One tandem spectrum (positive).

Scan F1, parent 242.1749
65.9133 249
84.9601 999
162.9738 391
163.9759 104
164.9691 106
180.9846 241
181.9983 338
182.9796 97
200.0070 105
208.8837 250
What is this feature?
Reads as inorganic or metal-containing ion. Estimated probability 0.80. RT 135 s.

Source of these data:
Source: Euphorbiaceae
Instrument: Q-Exactive Plus
Study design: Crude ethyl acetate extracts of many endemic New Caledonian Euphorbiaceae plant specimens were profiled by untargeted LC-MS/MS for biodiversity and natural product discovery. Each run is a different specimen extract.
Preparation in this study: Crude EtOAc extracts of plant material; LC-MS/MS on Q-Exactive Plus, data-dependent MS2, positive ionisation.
Method: Q-Exactive Plus, ddMS2, positive mode
Setting: New Caledonia
Extract: ethyl acetate
Material: plant crude extract
Title: New Caledonian Euphorbiaceae part2
Accession: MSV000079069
